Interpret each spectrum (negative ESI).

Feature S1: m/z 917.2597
strong (>30%): 271.025 299.020 300.026 [C15H8O7-•] 917.259 [C39H49O25- (precursor)]
medium (5-30%): 301.034 462.080 [C21H18O12-•] 755.207 [C33H39O20-]
weak (<5%): 151.004 199.040 227.035 243.030 255.030 272.028 463.085 756.212
Call: Likely formula C39H50O25 ([M-H]-, ion C39H49O25-). Class: Flavonoids. Collision energy 27.5.
Possible structures for C39H50O25 [M-H]- (probability): CC1OC(OCC2OC(Oc3c(-c4ccc(O)c(O)c4)oc4cc(OC5OC(CO)C(O)C(O)C5O)cc(O)c4c3=O)C(OC3OC(C)C(O)C(O)C3O)C(O)C2O)C(O)C(O)C1O 19% | not listed 81%

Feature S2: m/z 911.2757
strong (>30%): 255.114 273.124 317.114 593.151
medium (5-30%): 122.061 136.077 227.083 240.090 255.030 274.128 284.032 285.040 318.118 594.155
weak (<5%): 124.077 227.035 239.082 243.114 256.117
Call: By mass alone: 136.077 C8H10NO-, 122.061 C7H8NO-. Collision energy 27.5.

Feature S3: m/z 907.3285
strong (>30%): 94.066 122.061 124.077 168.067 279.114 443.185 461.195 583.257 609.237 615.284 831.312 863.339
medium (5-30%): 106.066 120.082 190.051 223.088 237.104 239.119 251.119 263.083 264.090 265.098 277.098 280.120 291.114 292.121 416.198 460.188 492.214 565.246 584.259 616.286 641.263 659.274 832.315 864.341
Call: Precursor loses CO2 to 863.339. By mass alone: 124.077 C7H10NO-, 122.061 C7H8NO-, 120.082 C8H10N-, 106.066 C7H8N-, 94.066 C6H8N-. Collision energy 27.5.

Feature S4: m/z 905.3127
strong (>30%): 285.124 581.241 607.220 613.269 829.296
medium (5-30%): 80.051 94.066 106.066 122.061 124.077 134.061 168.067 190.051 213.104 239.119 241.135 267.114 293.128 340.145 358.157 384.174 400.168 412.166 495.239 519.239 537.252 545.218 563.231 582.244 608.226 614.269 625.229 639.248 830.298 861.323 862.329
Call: Precursor loses CO2 to 861.323. By mass alone: 124.077 C7H10NO-, 122.061 C7H8NO-, 106.066 C7H8N-, 94.066 C6H8N-, 80.051 C5H6N-. Collision energy 27.5.

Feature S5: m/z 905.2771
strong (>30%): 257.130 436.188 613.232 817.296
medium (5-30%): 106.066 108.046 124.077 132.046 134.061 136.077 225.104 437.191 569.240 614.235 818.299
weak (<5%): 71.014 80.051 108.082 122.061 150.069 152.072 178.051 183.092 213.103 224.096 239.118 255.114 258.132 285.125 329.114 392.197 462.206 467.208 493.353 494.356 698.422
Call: By mass alone: 136.077 C8H10NO-, 124.077 C7H10NO-, 108.046 C6H6NO-, 106.066 C7H8N-. Collision energy 27.5.

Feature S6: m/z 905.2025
strong (>30%): 316.022 [C15H8O8-•] 625.142 [C27H29O17-]
medium (5-30%): 133.014 [C4H5O5-] 151.004 178.999 271.025 287.020 299.020 317.029 626.145
weak (<5%): 107.014 115.004 125.025 152.012 163.004 164.012 214.027 242.022 259.025 270.017 300.026 437.088 [C23H17O9-] 745.199
Call: Best ion formula, uncertain: C40H41O24-. Collision energy 27.5.

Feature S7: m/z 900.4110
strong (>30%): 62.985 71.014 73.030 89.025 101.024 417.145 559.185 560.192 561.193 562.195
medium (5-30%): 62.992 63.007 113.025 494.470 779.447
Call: By mass alone: 113.025 C5H5O3-, 101.024 C4H5O3-, 89.025 C3H5O3-, 73.030 C3H5O2-, 71.014 C3H3O2-. Commonly read as 113.025 (hexuronic acid or hexose fragment), 89.025 (lactate), though other structures fit. Collision energy 27.5.

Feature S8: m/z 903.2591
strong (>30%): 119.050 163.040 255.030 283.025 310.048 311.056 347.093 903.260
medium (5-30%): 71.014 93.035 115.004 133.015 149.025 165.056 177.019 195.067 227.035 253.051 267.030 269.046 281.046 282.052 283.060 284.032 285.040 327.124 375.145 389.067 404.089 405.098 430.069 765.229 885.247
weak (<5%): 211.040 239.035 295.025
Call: Precursor loses H2O to 885.247. By mass alone: 115.004 C4H3O4-, 93.035 C6H5O-, 71.014 C3H3O2-. Collision energy 27.5.

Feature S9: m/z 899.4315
strong (>30%): 71.014 [C3H3O2-] 101.025 [C4H5O3-] 839.411 [C42H63O17- (C2H4O2 lost)]
medium (5-30%): 73.030 [C3H5O2-] 83.014 [C4H3O2-] 85.030 [C4H5O2-] 89.025 [C3H5O3-] 93.035 [C6H5O-] 99.009 [C4H3O3-] 113.025 [C5H5O3-] 119.035 [C4H7O4-] 125.025 [C6H5O3-] 161.046 [C6H9O5-] 323.098 [C12H19O10-] 515.301 [C30H43O7-] 677.356 [C36H53O12-] 840.414
weak (<5%): 69.035 72.993 81.035 83.050 87.009 95.014 [C5H3O2-] 97.030 111.045 121.030 [C7H5O2-] 143.035 159.030 179.057 221.066 593.331
Call: Likely COC1CC(OC2CCC3(C)C(CCC45CCC(C6=CC(=O)OC6)C(C)(CCC43)C5=O)C2)OC(C)C1OC1OC(COC2OC(CO)C(O)C(O)C2O)C(O)C(O)C1O or a close isomer (C42H64O17, [M+CH3COO]-). Collision energy 27.5.

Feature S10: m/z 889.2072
strong (>30%): 133.014 [C4H5O5-] 271.025 300.027 [C15H8O7-•] 609.147 [C27H29O16-]
medium (5-30%): 71.014 [C3H3O2-] 115.004 [C4H3O4-] 119.050 [C8H7O-] 163.040 [C9H7O3-] 243.030 [C13H7O5-] 255.030 301.032 610.151
weak (<5%): 151.004 272.030 279.051 [C13H11O7-]
Call: Best ion formula, uncertain: C40H41O23-. Collision energy 27.5.

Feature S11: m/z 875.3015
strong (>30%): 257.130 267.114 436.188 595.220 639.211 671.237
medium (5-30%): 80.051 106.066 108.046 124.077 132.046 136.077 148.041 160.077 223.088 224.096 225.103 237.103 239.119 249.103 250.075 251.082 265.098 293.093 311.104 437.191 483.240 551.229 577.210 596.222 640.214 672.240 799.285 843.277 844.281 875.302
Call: Precursor loses CH4O to 843.277. By mass alone: 136.077 C8H10NO-, 124.077 C7H10NO-, 108.046 C6H6NO-, 106.066 C7H8N-, 80.051 C5H6N-. Collision energy 27.5.

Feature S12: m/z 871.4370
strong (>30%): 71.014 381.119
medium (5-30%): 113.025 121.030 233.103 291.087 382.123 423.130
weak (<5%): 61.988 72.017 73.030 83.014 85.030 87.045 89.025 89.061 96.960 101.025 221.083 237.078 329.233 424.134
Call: By mass alone: 113.025 C5H5O3-, 71.014 C3H3O2-. Collision energy 27.5.

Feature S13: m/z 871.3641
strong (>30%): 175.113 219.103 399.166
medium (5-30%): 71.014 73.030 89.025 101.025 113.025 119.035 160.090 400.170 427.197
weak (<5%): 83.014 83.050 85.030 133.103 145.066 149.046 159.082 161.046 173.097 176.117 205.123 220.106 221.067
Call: By mass alone: 113.025 C5H5O3-, 101.025 C4H5O3-, 89.025 C3H5O3-, 73.030 C3H5O2-, 71.014 C3H3O2-. Collision energy 27.5.

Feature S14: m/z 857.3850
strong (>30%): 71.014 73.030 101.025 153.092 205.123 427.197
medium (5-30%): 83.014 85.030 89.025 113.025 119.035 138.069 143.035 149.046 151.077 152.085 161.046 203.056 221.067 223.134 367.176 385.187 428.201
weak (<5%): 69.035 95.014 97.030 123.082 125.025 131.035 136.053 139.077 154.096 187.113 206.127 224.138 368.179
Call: By mass alone: 113.025 C5H5O3-, 101.025 C4H5O3-, 89.025 C3H5O3-, 85.030 C4H5O2-, 83.014 C4H3O2-, 73.030 C3H5O2-, 71.014 C3H3O2-. Commonly read as 113.025 (hexuronic acid or hexose fragment), though other structures fit. Collision energy 27.5.

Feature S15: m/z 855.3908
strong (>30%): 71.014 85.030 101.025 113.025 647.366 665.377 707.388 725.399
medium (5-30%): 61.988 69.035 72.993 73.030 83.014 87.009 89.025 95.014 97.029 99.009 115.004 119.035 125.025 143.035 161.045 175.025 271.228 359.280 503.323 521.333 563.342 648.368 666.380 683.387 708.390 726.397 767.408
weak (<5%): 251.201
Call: By mass alone: 125.025 C6H5O3-, 115.004 C4H3O4-, 113.025 C5H5O3-, 101.025 C4H5O3-, 99.009 C4H3O3-, 95.014 C5H3O2-, 89.025 C3H5O3-, 87.009 C3H3O3-, 85.030 C4H5O2-, 83.014 C4H3O2-, 73.030 C3H5O2-, 72.993 C2HO3-, 71.014 C3H3O2-. Commonly read as 113.025 (hexuronic acid or hexose fragment), 89.025 (lactate), though other structures fit. Collision energy 27.5.

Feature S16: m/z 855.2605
strong (>30%): 71.014 [C3H3O2-] 73.030 [C3H5O2-] 101.025 [C4H5O3-] 113.025 [C5H5O3-] 341.139 [C20H21O5-] 503.192 563.214 [C28H35O12-]
medium (5-30%): 83.014 [C4H3O2-] 85.030 [C4H5O2-] 89.025 [C3H5O3-] 95.014 [C5H3O2-] 119.035 [C4H7O4-] 131.035 [C5H7O4-] 143.035 [C6H7O4-] 149.046 [C5H9O5-] 159.046 [C10H7O2-] 160.053 [C10H8O2-•] 161.046 [C6H9O5-] 172.053 173.061 [C11H9O2-] 175.077 [C11H11O2-] 179.056 [C6H11O6-] 189.056 [C11H9O3-] 190.064 [C11H10O3-•] 203.056 [C8H11O6-] 205.087 [C12H13O3-] 221.067 [C8H13O7-] 296.105 311.129 [C19H19O4-] 329.139 [C19H21O5-] 342.143 504.195 521.203 545.202 564.218 605.223
Call: Best ion formula, uncertain: C31H51O27-. Collision energy 27.5.

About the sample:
Organism listed for the study: Carica papaya
Mass spectrometer: Q Exactive
Data set: Reference metabolome of Carica papaya, several tissues, redundant spectra removed
